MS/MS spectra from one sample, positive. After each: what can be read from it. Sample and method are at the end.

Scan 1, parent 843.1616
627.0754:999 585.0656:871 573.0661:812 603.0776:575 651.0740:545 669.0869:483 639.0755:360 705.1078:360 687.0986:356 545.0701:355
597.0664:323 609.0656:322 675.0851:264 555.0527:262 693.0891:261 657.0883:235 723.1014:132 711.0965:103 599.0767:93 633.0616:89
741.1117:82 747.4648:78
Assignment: Best ion formula, uncertain: C38H35O22+. Retention 3.2 min.

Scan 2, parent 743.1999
383.0940:999(C15H20NaO10+) 185.0418:293(C6H10NaO5+) 221.0418:160(C9H10NaO5+) 334.7306:27 334.7646:22
Assignment: Best ion formula, uncertain: C30H40NaO20+. Estimated probability 0.90. Retention 3.3 min.

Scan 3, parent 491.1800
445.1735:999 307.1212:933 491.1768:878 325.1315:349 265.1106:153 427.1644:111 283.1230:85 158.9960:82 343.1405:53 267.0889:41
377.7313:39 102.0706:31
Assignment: Losses from the precursor: CH2O2 to 445.1735, CH2O2 + H2O to 427.1644. Formula candidates: C19H31N4O9S+ 0.17. Retention 3.4 min.

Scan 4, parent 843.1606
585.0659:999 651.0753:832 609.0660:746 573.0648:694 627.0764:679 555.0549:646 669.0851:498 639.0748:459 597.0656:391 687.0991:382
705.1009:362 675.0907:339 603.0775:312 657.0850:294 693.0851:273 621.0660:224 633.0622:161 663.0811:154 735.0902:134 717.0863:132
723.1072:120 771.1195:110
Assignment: Tentatively O=c1c2cc(O)c(O)cc2oc2c(-c3c(O)c(C4OC(CO)C(O)C(O)C4O)c(O)c4c(=O)c5cc(O)c(O)cc5oc34)c(O)c(C3OC(CO)C(O)C(O)C3O)c(O)c12 or a related isomer (C38H34O22, [M+H]+). Much of the strong signal is not assigned to this ion. Retention 3.6 min.

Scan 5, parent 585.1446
303.0495:999(C15H11O7+) 327.0493:578(C17H11O7+) 273.0388:555(C14H9O6+) 369.0599:362 387.0703:338(C19H15O9+) 435.0917:259(C20H19O11+) 405.0808:225(C19H17O10+) 357.0600:199(C18H13O8+) 465.1025:164(C21H21O12+) 489.1025:141(C23H21O12+)
339.0497:139 351.0496:125 549.1236:102(C25H25O14+) 519.1124:100(C24H23O13+) 567.1335:94(C25H27O15+) 423.0909:90(C19H19O11+) 85.0289:81(C4H5O2+) 285.0391:80(C15H9O6+) 531.1137:56(C25H23O13+) 261.0392:39
103.0392:38 313.0686:28
Assignment: Tentatively O=c1c2cc(O)c(OC3OC(CO)C(O)C(O)C3O)cc2oc2cc(O)c(C3OC(CO)C(O)C(O)C3O)c(O)c12 or a related isomer (C25H28O16, [M+H]+). Class: Benzopyrans. Estimated probability 0.52. Retention 3.7 min.
Chance of each structure for C25H28O16 [M+H]+: Neomangiferin, O=c1c2cc(OC3OC(CO)C(O)C(O)C3O)c(O)cc2oc2cc(O)c(C3OC(CO)C(O)C(O)C3O)c(O)c12 (14%); O=c1c2cc(O)c(OC3OC(CO)C(O)C(O)C3O)cc2oc2cc(O)c(C3OC(CO)C(O)C(O)C3O)c(O)c12 (6%); none of these (80%)

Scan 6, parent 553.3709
553.3699:999(C27H49N6O6+ (precursor)) 535.3587:162(C27H47N6O5+) 167.1181:112(C9H15N2O+) 369.2474:110(C13H33N6O6+) 168.1022:71(C9H14NO2+) 351.2393:52(C18H31N4O3+) 267.1333:48(C13H19N2O4+) 391.1441:35 387.2575:34 451.2519:29
316.7337:28 82.9168:28 442.4092:28 185.1282:28(C9H17N2O2+) 137.0947:27(C7H11N3+•) 465.8909:27 287.2451:27(C14H31N4O2+) 355.8140:27 147.9959:26 288.0233:24
113.0485:24 180.0690:23(C12H8N2+•)
Assignment: C27H49N6O6+; most likely C27H48N6O6 as [M+H]+. No structure assigned. Estimated probability 0.85. Retention 3.9 min.
Chance of each structure: O=C1CCC(=O)NCCCCCNC(=O)CCC(=O)NCCCCCNC(=O)CCC(=O)NCCCCCN1 as [M+H]+ (in silico) (16%); NCCCCCNC(=O)CCC(=O)NCCCCCNC(=O)CCC(=O)NCCCCCNC(=O)CCC(=O)O as [M+H-H2O]+ (5%); none of these (79%)

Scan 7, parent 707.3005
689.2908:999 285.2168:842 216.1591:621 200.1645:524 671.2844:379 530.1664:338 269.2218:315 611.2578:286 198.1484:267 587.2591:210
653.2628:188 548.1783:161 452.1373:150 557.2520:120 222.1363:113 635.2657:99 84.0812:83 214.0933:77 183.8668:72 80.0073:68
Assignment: Losses from the precursor: H2O to 689.2908. Low-mass fragments fit 84.0812 C5H10N+. Retention 3.9 min.

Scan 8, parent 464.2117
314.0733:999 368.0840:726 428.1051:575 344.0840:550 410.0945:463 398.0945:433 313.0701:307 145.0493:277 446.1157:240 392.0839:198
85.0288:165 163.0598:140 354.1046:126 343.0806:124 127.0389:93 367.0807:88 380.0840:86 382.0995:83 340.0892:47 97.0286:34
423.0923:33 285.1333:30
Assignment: Composition C20H34NO11+; not identified further. Much of the strong signal is not assigned to this ion. Retention 3.9 min.

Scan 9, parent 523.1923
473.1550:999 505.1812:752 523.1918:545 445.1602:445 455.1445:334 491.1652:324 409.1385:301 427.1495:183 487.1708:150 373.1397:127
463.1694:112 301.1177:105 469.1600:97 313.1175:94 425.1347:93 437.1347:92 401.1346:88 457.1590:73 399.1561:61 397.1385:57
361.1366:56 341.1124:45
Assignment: Losses from the precursor: H2O to 505.1812, CH4O to 491.1652, 2 H2O to 487.1708. Formula candidates: C24H31N2O11+ 0.67. Assuming C24H31N2O11+: fragments: 505.1812 C24H29N2O10+, 491.1652 C23H27N2O10+, 487.1708 C24H27N2O9+, 473.1550 C23H25N2O9+, 469.1600 C24H25N2O8+, 463.1694 C22H27N2O9+, 455.1445 C23H23N2O8+, 445.1602 C22H25N2O8+, 437.1347 C23H21N2O7+, 427.1495 C22H23N2O7+, 425.1347 C22H21N2O7+, 409.1385 C22H21N2O6+, 401.1346 C20H21N2O7+, 399.1561 C21H23N2O6+, 397.1385 C21H21N2O6+, 373.1397 C19H21N2O6+, 341.1124 C18H17N2O5+, 313.1175 C17H17N2O4+, 301.1177 C16H17N2O4+. Retention 4.0 min.

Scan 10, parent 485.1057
485.1047:999(C22H22NaO11+ (precursor)) 467.0953:511(C22H20NaO10+) 395.0728:175(C19H16NaO8+) 341.1344:168 323.1227:147 177.0543:87(C10H9O3+) 72.0814:81 335.0522:73(C17H12NaO6+) 207.0776:69(C13H12NaO+) 449.0841:67
365.0631:63(C18H14NaO7+) 205.0969:58 449.1541:55 431.1425:42 467.1627:41 281.1492:39 177.1018:37 413.1346:35 365.1343:29 305.1119:28
323.0892:27(C17H16NaO5+) 347.1230:22
Assignment: Tentatively Swertiajaponin, COc1cc2oc(-c3ccc(O)c(O)c3)cc(=O)c2c(O)c1C1OC(CO)C(O)C(O)C1O or a related isomer (C22H22O11, [M+Na]+). Estimated probability 0.61. Retention 4.1 min.

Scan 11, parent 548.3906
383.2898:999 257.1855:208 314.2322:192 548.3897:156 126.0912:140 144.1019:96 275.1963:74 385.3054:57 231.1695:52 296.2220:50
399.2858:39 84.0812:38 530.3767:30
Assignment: Formula candidates: C27H54N3O8+ 0.46. Retention 4.1 min.

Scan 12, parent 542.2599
137.0596:999(C8H9O2+) 163.0751:647(C10H11O2+) 327.1586:521 295.1322:367(C19H19O3+) 133.0647:257(C9H9O+) 542.2528:127 203.1058:92(C13H15O2+) 151.0752:76(C9H11O2+) 189.0911:50(C12H13O2+) 345.1684:40(C20H25O5+)
380.0973:38 121.0647:38 175.0754:35 263.1057:31 85.0289:30 414.2099:30 221.1164:24 420.1576:22 97.0290:21 449.4834:21
Assignment: Tentatively Secoisolariciresinol monoglucoside, COc1cc(CC(CO)C(COC2OC(CO)C(O)C(O)C2O)Cc2ccc(O)c(OC)c2)ccc1O or a related isomer (C26H36O11, [M+NH4]+). Class: Lignan glycosides. Estimated probability 0.52. Retention 4.2 min.
Chance of each structure for C26H36O11 [M+NH4]+: Secoisolariciresinol monoglucoside, COc1cc(CC(CO)C(COC2OC(CO)C(O)C(O)C2O)Cc2ccc(O)c(OC)c2)ccc1O (41%); COc1cc(CC(CO)C(CO)Cc2ccc(OC3OC(CO)C(O)C(O)C3O)c(OC)c2)ccc1O (11%); none of these (48%)

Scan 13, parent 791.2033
207.0648:999(C11H11O4+) 273.0388:153(C14H9O6+) 327.0493:104(C17H11O7+) 303.0492:102(C15H11O7+) 175.0386:100(C10H7O3+) 369.0599:100(C19H13O8+) 387.0709:91(C19H15O9+) 405.0816:74(C19H17O10+) 357.0595:50(C18H13O8+) 351.1084:47(C17H19O8+)
339.0493:38 351.0489:31 369.1156:26
Assignment: C36H39O20+; most likely C36H42O22 as [M+H-2H2O]+. No structure assigned. Estimated probability 0.71. Retention 4.2 min.

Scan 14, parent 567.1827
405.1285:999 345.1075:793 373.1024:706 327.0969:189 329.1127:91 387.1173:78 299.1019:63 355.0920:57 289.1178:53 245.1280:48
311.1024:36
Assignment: Losses from the precursor: C6H10O5 to 405.1285. Formula candidates: C25H31N2O13+ 0.63. Assuming C25H31N2O13+: fragments: 405.1285 C19H21N2O8+, 387.1173 C19H19N2O7+, 373.1024 C18H17N2O7+, 355.0920 C18H15N2O6+, 345.1075 C17H17N2O6+, 329.1127 C17H17N2O5+, 327.0969 C17H15N2O5+, 299.1019 C16H15N2O4+, 289.1178 C15H17N2O4+, 245.1280 C14H17N2O2+. Retention 4.2 min.

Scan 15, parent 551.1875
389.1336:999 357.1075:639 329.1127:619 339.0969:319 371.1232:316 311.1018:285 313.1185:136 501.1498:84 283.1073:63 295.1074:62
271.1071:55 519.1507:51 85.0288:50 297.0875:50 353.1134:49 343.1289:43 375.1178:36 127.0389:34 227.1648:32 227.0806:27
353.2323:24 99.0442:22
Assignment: Losses from the precursor: C6H10O5 to 389.1336, C6H12O6 to 371.1232. Formula candidates: C25H31N2O12+ 0.67. Assuming C25H31N2O12+: peaks explained: 501.1498 C24H25N2O10+, 389.1336 C19H21N2O7+, 371.1232 C19H19N2O6+, 357.1075 C18H17N2O6+, 353.1134 C19H17N2O5+, 343.1289 C18H19N2O5+, 339.0969 C18H15N2O5+, 329.1127 C17H17N2O5+, 313.1185 C17H17N2O4+, 311.1018 C17H15N2O4+, 297.0875 C16H13N2O4+, 295.1074 C17H15N2O3+, 283.1073 C16H15N2O3+, 271.1071 C15H15N2O3+, 85.0288 C4H5O2+. Retention 4.3 min.

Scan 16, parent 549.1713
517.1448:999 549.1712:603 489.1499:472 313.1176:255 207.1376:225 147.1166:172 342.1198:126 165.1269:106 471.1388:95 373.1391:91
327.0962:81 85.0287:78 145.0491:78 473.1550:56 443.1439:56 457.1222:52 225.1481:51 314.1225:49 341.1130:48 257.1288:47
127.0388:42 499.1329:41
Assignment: Losses from the precursor: CH4O to 517.1448, C2H4O2 to 489.1499. Formula candidates: C25H29N2O12+ 0.66. Assuming C25H29N2O12+: fragments: 517.1448 C24H25N2O11+, 499.1329 C24H23N2O10+, 489.1499 C23H25N2O10+, 473.1550 C23H25N2O9+, 471.1388 C23H23N2O9+, 443.1439 C22H23N2O8+, 373.1391 C19H21N2O6+, 342.1198 C15H20NO8+, 341.1130 C18H17N2O5+, 327.0962 C17H15N2O5+, 313.1176 C17H17N2O4+, 257.1288 C15H17N2O2+, 225.1481 C13H21O3+, 207.1376 C13H19O2+, 165.1269 C11H17O+, 147.1166 C11H15+, 145.0491 C6H9O4+, 127.0388 C6H7O3+, 85.0287 C4H5O2+. Retention 4.3 min.

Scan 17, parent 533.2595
133.1011:999(C10H13+) 191.1428:895(C13H19O+) 173.1323:843(C13H17+) 85.0288:148(C4H5O2+) 145.0493:124(C6H9O4+) 127.0389:120(C6H7O3+) 147.1167:93(C11H15+) 131.0856:57(C10H11+) 97.0288:54(C5H5O2+) 163.1473:53(C12H19+)
85.0653:51(C5H9O+) 353.1962:46(C19H29O6+) 109.0286:44(C6H5O2+) 209.1533:41(C13H21O2+) 175.1476:40(C13H19+) 97.0652:38 105.0701:33 335.1839:31 145.1011:30 149.1324:29
99.0444:27 233.1530:25
Assignment: C25H41O12+; most likely C25H40O12 as [M+H]+. No structure assigned. Class: Fatty Acyls. Estimated probability 0.89. Retention 4.4 min.
Chance of each structure for C25H40O12 [M+H]+: CC1=CC(=O)CC(C)(C)C1C=CC(C)OC1OC(CO)C(O)C(O)C1OC1OC(CO)C(O)C(O)C1O (11%); CC1=CC(=O)CC(C)(C)C1C=CC(C)OC1OC(COC2OC(CO)C(O)C(O)C2O)C(O)C(O)C1O (11%); none of these (78%)

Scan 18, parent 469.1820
307.1283:999(C15H19N2O5+) 325.1388:889(C15H21N2O6+) 191.0812:578(C10H11N2O2+) 415.1494:238(C21H23N2O7+) 433.1601:230(C21H25N2O8+) 451.1702:223(C21H27N2O9+) 289.1178:218(C15H17N2O4+) 331.1282:180(C17H19N2O5+) 349.1389:153(C17H21N2O6+) 397.1389:137(C21H21N2O6+)
81.0340:134(C5H5O+) 109.0286:83(C6H5O2+) 389.1701:82(C20H25N2O6+) 83.0496:62(C5H7O+) 371.1598:54(C20H23N2O5+) 271.1075:45(C15H15N2O3+) 99.0444:45(C5H7O2+) 117.0546:35 127.0388:32 175.0863:32
103.0393:22
Assignment: Best ion formula, uncertain: C21H29N2O10+. Estimated probability 0.85. Retention 4.4 min.

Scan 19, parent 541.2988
541.2979:999(C26H46NaO10+ (precursor)) 363.2498:205(C20H36NaO4+) 361.2343:145(C20H34NaO4+) 221.1894:102(C15H25O+) 85.0653:61(C5H9O+) 239.2003:39(C15H27O2+) 203.0520:30(C6H12NaO6+) 123.1168:29(C9H15+) 203.1790:21(C15H23+) 325.2728:19
99.0805:16(C6H11O+) 307.2629:16(C20H35O2+) 177.1633:11(C13H21+) 289.2520:11 97.0650:10(C6H9O+) 109.1012:9(C8H13+) 361.2839:8 81.0702:7 349.1093:7 201.0364:7
111.0808:7 273.1830:6
Assignment: C26H46NaO10+; most likely C26H46O10 as [M+Na]+. No structure assigned. This scan alone may not settle the call. Estimated probability 0.81. Retention 4.4 min.

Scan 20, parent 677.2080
127.0390:999(C6H7O3+) 177.0544:815(C10H9O3+) 97.0287:701(C5H5O2+) 109.0285:658(C6H5O2+) 85.0289:620(C4H5O2+) 243.0495:440(C10H11O7+) 405.1025:326(C16H21O12+) 353.1013:324(C20H17O6+) 145.0494:312(C6H9O4+) 325.1063:184(C19H17O5+)
247.0596:182(C13H11O5+) 311.0923:179(C18H15O5+) 387.0908:154(C16H19O11+) 69.0341:152(C4H5O+) 81.0340:126(C5H5O+) 273.1122:120(C16H17O4+) 151.0390:110(C8H7O3+) 99.0443:100(C5H7O2+) 261.0596:93(C10H13O8+) 99.0081:75(C4H3O3+)
117.0181:72(C4H5O4+) 73.0290:68(C3H5O2+)
Assignment: Best ion formula, uncertain: C32H37O16+. Estimated probability 0.65. Retention 4.5 min.

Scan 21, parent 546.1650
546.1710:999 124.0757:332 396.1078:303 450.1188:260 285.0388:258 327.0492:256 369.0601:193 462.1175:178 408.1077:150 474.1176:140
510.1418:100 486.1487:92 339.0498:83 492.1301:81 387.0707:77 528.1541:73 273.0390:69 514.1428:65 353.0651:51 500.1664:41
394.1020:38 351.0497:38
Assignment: Losses from the precursor: H2O to 528.1541. Retention 4.5 min.

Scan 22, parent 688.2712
361.1390:999(C18H21N2O6+) 166.0862:797(C9H12NO2+) 494.1919:667(C26H28N3O7+) 526.2180:498(C27H32N3O8+) 329.1135:232(C17H17N2O5+) 373.1386:227(C19H21N2O6+) 508.2064:212(C27H30N3O7+) 138.0915:143(C8H12NO+) 301.1179:136(C16H17N2O4+) 341.1104:125(C15H19NO8+•)
476.1789:83 285.1223:75(C16H17N2O3+) 466.1959:49(C25H28N3O6+) 361.1845:49 206.0810:46(C11H12NO3+) 325.1185:43(C18H17N2O4+) 448.1841:38 313.1169:33 285.1541:32 204.0647:29
85.0292:28 658.3491:27
Assignment: Best ion formula, uncertain: C33H42N3O13+. Estimated probability 0.74. Retention 4.5 min.

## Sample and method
Source: Iris germanica
Acquired on: Orbitrap Fusion
Material: leaf
Setting: botanical garden, adult live plants
Data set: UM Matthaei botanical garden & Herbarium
